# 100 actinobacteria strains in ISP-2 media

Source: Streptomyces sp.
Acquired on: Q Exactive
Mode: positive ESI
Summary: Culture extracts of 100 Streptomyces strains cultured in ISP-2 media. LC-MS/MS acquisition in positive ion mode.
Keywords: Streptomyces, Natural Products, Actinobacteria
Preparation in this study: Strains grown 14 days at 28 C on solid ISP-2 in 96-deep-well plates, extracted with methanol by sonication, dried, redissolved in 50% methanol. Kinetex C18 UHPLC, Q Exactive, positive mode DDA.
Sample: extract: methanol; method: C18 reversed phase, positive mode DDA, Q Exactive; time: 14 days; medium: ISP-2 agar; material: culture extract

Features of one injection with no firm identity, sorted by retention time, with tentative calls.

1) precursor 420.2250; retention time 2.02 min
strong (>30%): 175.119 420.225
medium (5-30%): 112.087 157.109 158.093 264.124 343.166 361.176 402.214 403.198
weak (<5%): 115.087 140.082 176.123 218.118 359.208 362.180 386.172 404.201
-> Losses from the precursor: NH3 to 403.198, H2O to 402.214. Fragments: 403.198 C20H27N4O5+, 175.119 C6H15N4O2+. Ion C20H30N5O5+, likely [M+H]+ of C20H29N5O5; structure open.

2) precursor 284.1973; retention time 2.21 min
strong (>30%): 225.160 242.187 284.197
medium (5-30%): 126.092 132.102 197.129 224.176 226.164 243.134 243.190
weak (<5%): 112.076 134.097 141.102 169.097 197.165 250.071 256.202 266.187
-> Losses from the precursor: C2H2O to 242.187. Assigned ions: 242.187 C12H24N3O2+, 225.160 C12H21N2O2+. Ion C14H26N3O3+, likely [M+H]+ of C14H25N3O3; structure open.
Candidates for C14H25N3O3 [M+H]+, with the chance of each: CC(=O)NCCCCC1NC(=O)C(CC(C)C)NC1=O (in silico) (0.13); other (0.87)

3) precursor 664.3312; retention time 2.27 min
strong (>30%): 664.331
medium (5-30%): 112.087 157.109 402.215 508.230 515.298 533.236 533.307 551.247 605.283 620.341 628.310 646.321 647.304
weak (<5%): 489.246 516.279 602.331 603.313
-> Losses from the precursor: NH3 to 647.304, H2O to 646.321, 2 H2O to 628.310, CO2 to 620.341. Formula: undetermined. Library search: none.

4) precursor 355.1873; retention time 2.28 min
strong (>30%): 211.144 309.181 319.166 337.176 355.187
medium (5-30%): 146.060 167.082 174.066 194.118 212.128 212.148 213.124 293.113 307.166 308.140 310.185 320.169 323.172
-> Losses from the precursor: H2O to 337.176, 2 H2O to 319.166, CH2O2 to 309.181. Assigned ions: 319.166 C17H23N2O4+, 309.181 C16H25N2O4+, 211.144 C11H19N2O2+. Ion C17H27N2O6+, likely [M+H]+ of C17H26N2O6; structure open.
Candidates for C17H26N2O6 [M+H]+, with the chance of each: CC(C)CC1C(=O)N2CCCC2C2(O)OC(C(=O)O)(C(C)C)C(=O)N12 (0.27); other (0.73)

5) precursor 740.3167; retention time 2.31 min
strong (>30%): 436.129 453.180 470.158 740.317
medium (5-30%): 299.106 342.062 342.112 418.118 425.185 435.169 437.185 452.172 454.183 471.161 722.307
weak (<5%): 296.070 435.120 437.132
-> Losses from the precursor: H2O to 722.307. Ranked ion formulas (unconfirmed): C41H46N3O10+ (score 0.12, explains 100%). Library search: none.

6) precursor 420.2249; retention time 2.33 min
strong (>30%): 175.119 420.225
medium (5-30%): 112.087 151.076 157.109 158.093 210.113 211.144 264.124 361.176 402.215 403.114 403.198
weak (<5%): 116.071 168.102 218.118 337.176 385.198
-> Losses from the precursor: NH3 to 403.198, H2O to 402.215. Fragment formulas: 403.198 C20H27N4O5+, 175.119 C6H15N4O2+. Ion C20H30N5O5+, likely [M+H]+ of C20H29N5O5; structure open.

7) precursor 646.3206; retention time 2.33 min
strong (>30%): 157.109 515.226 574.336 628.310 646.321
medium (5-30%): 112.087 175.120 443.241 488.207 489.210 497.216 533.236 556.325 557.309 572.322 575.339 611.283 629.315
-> Losses from the precursor: H2O to 628.310, H2O + NH3 to 611.283, C2H2O3 to 572.322, C8H13NO5 to 443.241. Formula: undetermined. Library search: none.

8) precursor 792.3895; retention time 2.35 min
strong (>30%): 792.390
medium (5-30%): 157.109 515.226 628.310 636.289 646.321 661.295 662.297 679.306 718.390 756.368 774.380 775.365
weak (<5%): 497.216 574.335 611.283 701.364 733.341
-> Losses from the precursor: NH3 to 775.365, H2O to 774.380, 2 H2O to 756.368, C2H2O3 to 718.390. Formula: undetermined. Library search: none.

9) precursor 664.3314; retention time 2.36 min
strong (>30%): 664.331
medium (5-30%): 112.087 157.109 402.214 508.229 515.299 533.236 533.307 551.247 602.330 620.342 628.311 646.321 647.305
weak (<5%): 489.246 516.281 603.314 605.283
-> Losses from the precursor: NH3 to 647.305, H2O to 646.321, 2 H2O to 628.311, CO2 to 620.342. Formula: undetermined. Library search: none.

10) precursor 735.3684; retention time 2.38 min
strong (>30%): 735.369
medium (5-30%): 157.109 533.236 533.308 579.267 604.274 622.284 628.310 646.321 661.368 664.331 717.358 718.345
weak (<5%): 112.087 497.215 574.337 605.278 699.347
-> Losses from the precursor: H2O to 717.358, 2 H2O to 699.347, C2H2O3 to 661.368. Formula: undetermined. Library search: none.

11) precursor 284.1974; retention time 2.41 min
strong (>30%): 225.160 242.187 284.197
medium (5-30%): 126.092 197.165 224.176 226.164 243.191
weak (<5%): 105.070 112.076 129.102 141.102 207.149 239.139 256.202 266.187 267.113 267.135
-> Losses from the precursor: C2H2O to 242.187. Fragments: 266.187 C14H24N3O2+, 242.187 C12H24N3O2+, 225.160 C12H21N2O2+, 224.176 C12H22N3O+, 197.165 C11H21N2O+, 126.092 C7H12NO+. Ion C14H26N3O3+, likely [M+H]+ of C14H25N3O3; structure open.
Candidates for C14H25N3O3 [M+H]+, with the chance of each: CC(=O)NCCCCC1NC(=O)C(CC(C)C)NC1=O (in silico) (0.13); other (0.87)

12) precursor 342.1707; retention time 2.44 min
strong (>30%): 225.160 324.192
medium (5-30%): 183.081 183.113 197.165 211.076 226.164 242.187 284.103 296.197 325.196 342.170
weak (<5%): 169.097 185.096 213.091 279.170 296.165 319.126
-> Ion formula C20H24NO4+; adduct and structure open. This scan alone may not settle the call. Some main peaks are unassigned, so the spectrum may be mixed.

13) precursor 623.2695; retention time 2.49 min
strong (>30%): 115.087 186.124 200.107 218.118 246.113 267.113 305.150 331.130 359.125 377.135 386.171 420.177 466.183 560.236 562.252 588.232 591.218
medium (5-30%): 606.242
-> Losses from the precursor: NH3 to 606.242, H2O + NH3 to 588.232. Small ions: 115.087 C5H11N2O+. Formula: undetermined. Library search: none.

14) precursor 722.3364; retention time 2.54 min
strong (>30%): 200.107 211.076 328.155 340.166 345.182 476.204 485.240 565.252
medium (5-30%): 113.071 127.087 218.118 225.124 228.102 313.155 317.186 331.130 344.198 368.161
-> Small ions: 127.087 C6H11N2O+, 113.071 C5H9N2O+. Formula: undetermined. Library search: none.

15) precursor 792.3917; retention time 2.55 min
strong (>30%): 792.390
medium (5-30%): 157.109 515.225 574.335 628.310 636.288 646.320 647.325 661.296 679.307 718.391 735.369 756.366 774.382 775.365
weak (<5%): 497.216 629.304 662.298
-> Losses from the precursor: NH3 to 775.365, H2O to 774.382, C2H2O3 to 718.391. Formula: undetermined. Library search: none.

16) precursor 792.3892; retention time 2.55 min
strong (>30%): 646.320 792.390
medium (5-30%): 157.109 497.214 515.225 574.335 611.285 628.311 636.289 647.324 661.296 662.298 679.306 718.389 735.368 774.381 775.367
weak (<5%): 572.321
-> Losses from the precursor: H2O to 774.381, C2H2O3 to 718.389. Formula: undetermined. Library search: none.

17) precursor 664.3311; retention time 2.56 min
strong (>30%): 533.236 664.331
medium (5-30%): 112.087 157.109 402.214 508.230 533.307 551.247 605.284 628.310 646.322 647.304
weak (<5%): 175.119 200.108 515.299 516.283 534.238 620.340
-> Losses from the precursor: NH3 to 647.304, H2O to 646.322, 2 H2O to 628.310. Formula: undetermined. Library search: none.

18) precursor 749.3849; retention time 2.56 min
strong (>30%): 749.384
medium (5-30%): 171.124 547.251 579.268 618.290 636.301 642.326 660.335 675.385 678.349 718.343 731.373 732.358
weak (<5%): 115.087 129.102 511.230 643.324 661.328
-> Losses from the precursor: NH3 to 732.358, H2O to 731.373, CH5N to 718.343, C2H2O3 to 675.385. Ranked ion formulas (unconfirmed): C38H57N2O13+ (score 0.55, explains 95%); C37H54N6NaO9+ (score 0.13, explains 96%). Under C38H57N2O13+: peaks explained: 732.358 C38H54NO13+, 731.373 C38H55N2O12+, 618.290 C32H44NO11+. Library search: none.

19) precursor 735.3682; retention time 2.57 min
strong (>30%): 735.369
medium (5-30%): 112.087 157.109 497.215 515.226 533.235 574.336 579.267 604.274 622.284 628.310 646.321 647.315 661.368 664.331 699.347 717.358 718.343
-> Losses from the precursor: NH3 to 718.343, H2O to 717.358, 2 H2O to 699.347, C2H2O3 to 661.368. Ion formula probably C33H51N8O11+. This ion alone may not settle the call.

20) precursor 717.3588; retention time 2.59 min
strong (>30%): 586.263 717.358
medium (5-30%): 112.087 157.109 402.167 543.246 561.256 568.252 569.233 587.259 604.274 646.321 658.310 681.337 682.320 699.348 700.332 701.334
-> Losses from the precursor: NH3 to 700.332, H2O to 699.348, H2O + NH3 to 682.320, 2 H2O to 681.337. Main product ions: 700.332 C33H46N7O10+, 699.348 C33H47N8O9+, 157.109 C6H13N4O+. Ion formula probably C33H49N8O10+.

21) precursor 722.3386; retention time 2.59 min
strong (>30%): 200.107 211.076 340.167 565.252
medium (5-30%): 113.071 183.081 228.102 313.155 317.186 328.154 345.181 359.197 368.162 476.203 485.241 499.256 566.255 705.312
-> Losses from the precursor: NH3 to 705.312. Small ions: 113.071 C5H9N2O+. Formula: undetermined. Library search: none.

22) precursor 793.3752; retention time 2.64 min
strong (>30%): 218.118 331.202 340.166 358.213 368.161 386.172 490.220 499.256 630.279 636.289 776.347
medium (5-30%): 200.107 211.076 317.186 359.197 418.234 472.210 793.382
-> Losses from the precursor: NH3 to 776.347. Ion formula probably C35H53N8O13+. This scan alone may not settle the call.

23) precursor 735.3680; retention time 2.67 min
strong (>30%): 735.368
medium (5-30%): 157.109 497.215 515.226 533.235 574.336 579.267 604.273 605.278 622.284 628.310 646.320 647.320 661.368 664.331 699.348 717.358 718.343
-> Losses from the precursor: NH3 to 718.343, H2O to 717.358, 2 H2O to 699.348, C2H2O3 to 661.368. Ion formula probably C33H51N8O11+. This ion alone may not settle the call.

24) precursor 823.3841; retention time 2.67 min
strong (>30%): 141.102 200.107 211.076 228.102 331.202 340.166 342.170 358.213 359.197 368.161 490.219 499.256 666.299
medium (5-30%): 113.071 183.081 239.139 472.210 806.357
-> Losses from the precursor: NH3 to 806.357. Ion formula probably C36H55N8O14+. This ion alone may not settle the call.

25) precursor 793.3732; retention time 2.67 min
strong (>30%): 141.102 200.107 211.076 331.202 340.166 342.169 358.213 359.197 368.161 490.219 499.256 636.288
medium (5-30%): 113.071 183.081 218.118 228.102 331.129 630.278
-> Ion formula probably C35H53N8O13+. This scan alone may not settle the call.
